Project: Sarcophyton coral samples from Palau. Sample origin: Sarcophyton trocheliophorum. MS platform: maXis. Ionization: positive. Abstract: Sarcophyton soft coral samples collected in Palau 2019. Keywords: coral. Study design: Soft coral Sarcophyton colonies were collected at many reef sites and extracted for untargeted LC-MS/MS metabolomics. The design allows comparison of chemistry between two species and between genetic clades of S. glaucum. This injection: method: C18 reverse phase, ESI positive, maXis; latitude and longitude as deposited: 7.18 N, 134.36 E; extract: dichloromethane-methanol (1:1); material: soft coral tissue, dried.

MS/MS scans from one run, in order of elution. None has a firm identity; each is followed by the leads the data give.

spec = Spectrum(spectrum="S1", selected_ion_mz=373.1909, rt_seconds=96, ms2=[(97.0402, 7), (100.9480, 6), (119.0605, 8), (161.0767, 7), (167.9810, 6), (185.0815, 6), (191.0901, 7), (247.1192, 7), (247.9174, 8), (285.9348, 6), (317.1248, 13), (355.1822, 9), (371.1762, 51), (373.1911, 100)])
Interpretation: Small ions: 119.0605 C7H7N2+, 97.0402 C4H5N2O+. Tentative formulas, best first: C24H25N2O2+ (score 0.25, explains 23%).

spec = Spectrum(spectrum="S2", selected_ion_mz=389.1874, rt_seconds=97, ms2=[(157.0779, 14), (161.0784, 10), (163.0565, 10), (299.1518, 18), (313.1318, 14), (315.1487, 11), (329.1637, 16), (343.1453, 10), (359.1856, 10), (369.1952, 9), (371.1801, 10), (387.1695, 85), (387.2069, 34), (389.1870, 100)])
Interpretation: Tentative composition C19H26ClN6O+. This scan alone may not settle the call.

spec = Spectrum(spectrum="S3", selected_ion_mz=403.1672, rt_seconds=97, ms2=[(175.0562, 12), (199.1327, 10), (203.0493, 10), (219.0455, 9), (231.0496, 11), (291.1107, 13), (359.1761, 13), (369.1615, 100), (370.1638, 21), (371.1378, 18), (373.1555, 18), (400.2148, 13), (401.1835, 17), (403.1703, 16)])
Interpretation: Precursor loses CH2O to 373.1555, CO2 to 359.1761. Tentative formulas, best first: C21H24FN2O5+ (score 0.95, explains 56%). The first would be C21H23FN2O5 as [M+H]+. Assuming C21H24FN2O5+: main product ions: 373.1555 C20H22FN2O4+, 359.1761 C20H24FN2O3+, 219.0455 C12H8FO3+, 199.1327 C11H19O3+, 175.0562 C11H8FO+.

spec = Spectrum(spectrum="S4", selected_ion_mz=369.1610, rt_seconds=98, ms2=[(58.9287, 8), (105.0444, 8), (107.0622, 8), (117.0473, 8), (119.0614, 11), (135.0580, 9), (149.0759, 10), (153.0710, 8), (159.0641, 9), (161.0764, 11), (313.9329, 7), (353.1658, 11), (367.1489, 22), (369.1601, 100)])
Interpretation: Tentative composition C24H21N2O2+. Another ion of the same compound would help confirm this.

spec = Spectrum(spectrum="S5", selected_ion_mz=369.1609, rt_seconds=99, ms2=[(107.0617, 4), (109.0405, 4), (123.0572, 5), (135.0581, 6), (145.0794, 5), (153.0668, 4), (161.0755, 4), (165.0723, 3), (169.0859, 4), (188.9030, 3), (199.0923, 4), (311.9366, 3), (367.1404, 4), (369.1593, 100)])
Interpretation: Tentative composition C24H21N2O2+. Another ion of the same compound would help confirm this.

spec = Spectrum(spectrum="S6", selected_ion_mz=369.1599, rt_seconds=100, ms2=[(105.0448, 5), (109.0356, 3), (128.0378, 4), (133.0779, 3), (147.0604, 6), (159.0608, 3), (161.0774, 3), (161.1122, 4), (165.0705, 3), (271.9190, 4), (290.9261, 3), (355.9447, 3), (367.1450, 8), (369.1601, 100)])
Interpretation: Tentative composition C24H21N2O2+. Another ion of the same compound would help confirm this.

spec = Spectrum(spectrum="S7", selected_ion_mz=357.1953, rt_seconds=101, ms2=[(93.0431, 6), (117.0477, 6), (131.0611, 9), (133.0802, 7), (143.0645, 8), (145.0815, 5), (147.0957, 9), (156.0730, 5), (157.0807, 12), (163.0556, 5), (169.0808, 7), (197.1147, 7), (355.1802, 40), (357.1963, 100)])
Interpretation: Unknown.

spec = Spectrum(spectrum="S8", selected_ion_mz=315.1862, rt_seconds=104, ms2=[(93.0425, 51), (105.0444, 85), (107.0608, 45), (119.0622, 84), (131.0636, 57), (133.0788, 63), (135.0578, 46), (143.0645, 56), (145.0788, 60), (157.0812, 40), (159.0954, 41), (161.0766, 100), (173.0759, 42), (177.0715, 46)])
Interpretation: Small ions: 107.0608 C6H7N2+, 105.0444 C6H5N2+.
